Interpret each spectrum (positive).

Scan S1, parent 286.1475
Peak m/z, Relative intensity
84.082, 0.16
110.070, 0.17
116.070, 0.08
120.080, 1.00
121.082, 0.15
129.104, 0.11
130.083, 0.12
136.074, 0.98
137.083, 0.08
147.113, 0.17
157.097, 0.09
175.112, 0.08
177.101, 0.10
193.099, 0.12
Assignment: By mass alone: 147.113 C6H15N2O2+, 120.080 C8H10N+, 116.070 C5H10NO2+. Often a marker: 120.080 (phenylalanine immonium); isomers are possible. No confident formula. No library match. Eluted at 3.1 min.

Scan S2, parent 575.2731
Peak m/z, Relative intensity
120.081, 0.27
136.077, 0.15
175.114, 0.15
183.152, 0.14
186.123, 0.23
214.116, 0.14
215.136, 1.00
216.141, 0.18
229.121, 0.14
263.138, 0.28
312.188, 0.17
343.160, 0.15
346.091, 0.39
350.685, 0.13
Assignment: By mass alone: 120.081 C8H10N+. Often a marker: 120.081 (phenylalanine immonium); isomers are possible. No confident formula. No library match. Eluted at 3.9 min.

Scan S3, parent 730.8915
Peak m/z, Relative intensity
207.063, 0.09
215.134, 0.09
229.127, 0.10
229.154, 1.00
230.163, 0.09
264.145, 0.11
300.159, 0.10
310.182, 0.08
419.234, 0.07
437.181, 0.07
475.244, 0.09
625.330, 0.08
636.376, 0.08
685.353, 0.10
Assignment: No confident formula. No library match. Eluted at 4.1 min.

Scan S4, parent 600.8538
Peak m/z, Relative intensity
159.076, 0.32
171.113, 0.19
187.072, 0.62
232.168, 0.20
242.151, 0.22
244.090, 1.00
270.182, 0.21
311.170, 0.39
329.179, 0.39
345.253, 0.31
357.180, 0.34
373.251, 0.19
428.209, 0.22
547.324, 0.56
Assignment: By mass alone: 159.076 C6H11N2O3+. No confident formula. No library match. Eluted at 5.5 min.

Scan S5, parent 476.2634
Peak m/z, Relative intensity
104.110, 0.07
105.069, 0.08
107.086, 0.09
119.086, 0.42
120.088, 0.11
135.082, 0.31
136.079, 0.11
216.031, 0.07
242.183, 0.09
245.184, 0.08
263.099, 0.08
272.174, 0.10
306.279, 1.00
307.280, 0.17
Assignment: By mass alone: 119.086 C9H11+, 107.086 C8H11+, 105.069 C8H9+. No confident formula. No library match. Eluted at 6.0 min.

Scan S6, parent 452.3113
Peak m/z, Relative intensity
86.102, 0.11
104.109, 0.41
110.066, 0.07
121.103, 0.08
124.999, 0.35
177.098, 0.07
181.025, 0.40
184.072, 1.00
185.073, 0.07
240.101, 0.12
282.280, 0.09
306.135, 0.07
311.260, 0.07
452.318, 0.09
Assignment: A weak lead: LPC O-14:1, C22H46NO6P, [M+H]+. Eluted at 6.2 min.
Fragment ions: m/z 124.999 C2H6O4P+; m/z 181.025 C5H10O5P+; m/z 184.072 C5H15NO4P+

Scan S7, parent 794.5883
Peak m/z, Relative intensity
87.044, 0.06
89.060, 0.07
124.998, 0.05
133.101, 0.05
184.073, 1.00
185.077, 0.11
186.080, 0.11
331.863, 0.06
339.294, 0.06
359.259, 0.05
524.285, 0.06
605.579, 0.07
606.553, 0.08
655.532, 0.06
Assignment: Likely the lipid PC 34:0;O2 (C42H84NO10P, [M+H]+). Eluted at 9.1 min.
Fragment ions: m/z 87.044 C4H7O2+; m/z 133.101 C10H13+; m/z 184.073 C5H15NO4P+

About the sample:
Source: Mus musculus
Instrument: maXis
Extract: methanol-water (7:3)
Health: healthy
Treatment: gavage of Tyrosocholic acid
Method: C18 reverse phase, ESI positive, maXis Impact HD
Material: caecum
Background: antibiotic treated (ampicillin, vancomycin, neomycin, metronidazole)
Data set: Antibiotic Mice All Tissue
Repository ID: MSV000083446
